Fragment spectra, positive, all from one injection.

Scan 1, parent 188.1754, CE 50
58.065; 98 <C3H8N+> | 72.081; 100 <C4H10N+> | 158.034; 73 | 171.151; 98 | 188.176; 95 <C9H22N3O+ (precursor)>
ID: [M+H]+ of C9H21N3O; a weak lead is N1-Acetylspermidine, CC(=O)NCCCNCCCCN or something close to it. Confidence 0.53. The spectrum may be mixed. Observed at 13.2 min.
Ranked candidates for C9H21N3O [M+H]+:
- N1-Acetylspermidine, CC(=O)NCCCNCCCCN, p=0.35
- N8-Acetylspermidine, CC(=O)NCCCCNCCCN, p=0.05
- something else, p=0.60

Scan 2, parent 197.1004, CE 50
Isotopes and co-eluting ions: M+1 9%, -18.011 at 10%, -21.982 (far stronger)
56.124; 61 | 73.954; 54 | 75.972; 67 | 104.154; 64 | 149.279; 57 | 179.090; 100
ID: Best ion formula, uncertain: C6H14N4NaO2+. Much of the strong signal is not assigned to this ion. Observed at 13.1 min.

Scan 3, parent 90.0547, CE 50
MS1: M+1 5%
44.049; 100 <C2H6N+ (CH2O2 lost)> | 72.081; 39 | 90.055; 15 <C3H8NO2+ (precursor)>
ID: Tentatively Alanine, CC(N)C(=O)O (C3H7NO2, [M+H]+). Confidence 0.51. Observed at 13.1 min.
Ranked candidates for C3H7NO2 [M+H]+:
- Alanine, CC(N)C(=O)O, p=0.51
- Sarcosine, CNCC(=O)O, p=0.13
- something else, p=0.36

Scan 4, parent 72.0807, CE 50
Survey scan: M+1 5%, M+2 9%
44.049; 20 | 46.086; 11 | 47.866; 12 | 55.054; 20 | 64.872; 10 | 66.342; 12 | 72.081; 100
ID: Likely formula C4H9N ([M+H]+, ion C4H10N+). Observed at 13.1 min.

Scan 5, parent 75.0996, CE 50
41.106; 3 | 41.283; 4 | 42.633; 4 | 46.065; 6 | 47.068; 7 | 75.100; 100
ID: Ion formula C4H12N+; adduct and structure open. The selected precursor is its M+1 isotope peak. Observed at 13.1 min.

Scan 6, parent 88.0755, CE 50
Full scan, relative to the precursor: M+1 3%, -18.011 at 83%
43.018; 31 <C2H3O+ (C2H7N lost)> | 70.065; 55 <C4H8N+ (H2O lost)> | 88.076; 100 <C4H10NO+ (precursor)>
ID: Likely formula C4H9NO ([M+H]+, ion C4H10NO+). Confidence 0.88. Observed at 13.1 min.
Ranked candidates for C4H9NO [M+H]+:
- Dimethylacetamide, CC(=O)N(C)C, p=0.24
- 3-aminobutan-2-one, CC(=O)C(C)N, p=0.07
- pyrrolidin-3-ol, OC1CCNC1, p=0.04
- 2-(1-Aziridinyl)ethanol, OCCN1CC1, p=0.03
- something else, p=0.62

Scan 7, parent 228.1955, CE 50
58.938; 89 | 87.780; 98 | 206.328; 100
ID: Ion formula C13H26NO2+; adduct and structure open. A better scan would help confirm this. Much of the strong signal is not assigned to this ion. Observed at 13.1 min.

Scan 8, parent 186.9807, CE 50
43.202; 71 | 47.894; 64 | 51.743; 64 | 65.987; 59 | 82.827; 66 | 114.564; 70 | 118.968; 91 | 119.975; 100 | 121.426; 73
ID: Reads as inorganic or metal-containing ion. A better scan would help confirm this. Confidence 0.78. Observed at 13.1 min.

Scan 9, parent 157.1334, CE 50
56.609; 19 | 70.065; 100 <C4H8N+ (C4H9NO lost)> | 113.107; 38 <C6H13N2+ (C2H4O lost)>
ID: Likely formula C8H16N2O ([M+H]+, ion C8H17N2O+). Confidence 0.88. The spectrum may be mixed. Observed at 13.1 min.

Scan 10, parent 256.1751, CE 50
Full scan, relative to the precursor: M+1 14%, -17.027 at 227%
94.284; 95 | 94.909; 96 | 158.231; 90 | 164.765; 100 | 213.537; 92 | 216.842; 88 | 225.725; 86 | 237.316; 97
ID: Best ion formula, uncertain: C10H26NO6+. This ion alone may not settle the call. Much of the strong signal is not assigned to this ion. Observed at 13.1 min.

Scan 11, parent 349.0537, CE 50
50.101; 11 | 70.065; 22 <C4H8N+> | 80.344; 9 | 102.310; 10 | 137.046; 100 <C5H5N4O+> | 175.119; 53
ID: Best ion formula, uncertain: C10H14N4O8P+. Confidence 0.54. The spectrum may be mixed. Observed at 13.1 min.
Ranked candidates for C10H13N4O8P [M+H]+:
- Inosine-5'-monophosphate, O=c1nc[nH]c2c1ncn2C1OC(COP(=O)(O)O)C(O)C1O, p=0.15
- something else, p=0.85

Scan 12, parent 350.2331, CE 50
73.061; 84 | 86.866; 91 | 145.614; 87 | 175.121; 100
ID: Ion formula C12H29N8O4+; adduct and structure open. The selected precursor is its M+1 isotope peak. Observed at 13.1 min.

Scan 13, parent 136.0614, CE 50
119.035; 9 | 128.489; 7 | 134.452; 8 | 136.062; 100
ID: Ion formula C5H6N5+; adduct and structure open. A better scan would help confirm this. Observed at 13.1 min.

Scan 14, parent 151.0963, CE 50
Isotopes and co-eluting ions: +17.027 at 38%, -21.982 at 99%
45.033; 100 <C2H5O+> | 101.916; 37 | 109.698; 38
ID: [M+H]+ of C6H14O4, probably Triethylene glycol, OCCOCCOCCO. Class: Organooxygen compounds. A better scan would help confirm this. Confidence 0.72. Observed at 13.1 min.
Ranked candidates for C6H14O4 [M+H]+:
- Triethylene glycol, OCCOCCOCCO, p=0.72
- something else, p=0.28

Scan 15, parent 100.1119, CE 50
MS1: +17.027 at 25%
55.054; 16 <C4H7+ (C2H7N lost)> | 82.171; 7 | 100.112; 100 <C6H14N+ (precursor)>
ID: Ion formula C6H14N+; adduct and structure open. A better scan would help confirm this. Confidence 0.98. Observed at 13.1 min.

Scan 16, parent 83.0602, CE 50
42.034; 100 <C2H4N+ (C2H3N lost)> | 65.010; 4 | 83.060; 26 <C4H7N2+ (precursor)>
ID: Ion formula C4H7N2+; adduct and structure open. A better scan would help confirm this. Confidence 0.98. Observed at 13.1 min.

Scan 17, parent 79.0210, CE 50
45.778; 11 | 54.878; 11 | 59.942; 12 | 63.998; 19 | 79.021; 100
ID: Ion formula C2H7OS+; adduct and structure open. A better scan would help confirm this. Observed at 13.1 min.

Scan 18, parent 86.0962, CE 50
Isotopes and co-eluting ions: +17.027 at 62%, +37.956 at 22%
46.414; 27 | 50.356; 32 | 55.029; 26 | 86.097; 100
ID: Ion formula C5H12N+; adduct and structure open. A better scan would help confirm this. Observed at 13.1 min.

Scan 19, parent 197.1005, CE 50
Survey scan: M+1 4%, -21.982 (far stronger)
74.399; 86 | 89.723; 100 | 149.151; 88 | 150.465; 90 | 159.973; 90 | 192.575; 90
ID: Ion formula C6H14N4NaO2+; adduct and structure open. A better scan would help confirm this. Much of the strong signal is not assigned to this ion. Observed at 13.2 min.

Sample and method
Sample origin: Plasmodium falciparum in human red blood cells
MS platform: Thermo Orbitrap Exploris 240
Health: infected
Time: 12 h
Strain: PfD7-GFP
Material: red blood cells
Dose: 41 µM
Sample: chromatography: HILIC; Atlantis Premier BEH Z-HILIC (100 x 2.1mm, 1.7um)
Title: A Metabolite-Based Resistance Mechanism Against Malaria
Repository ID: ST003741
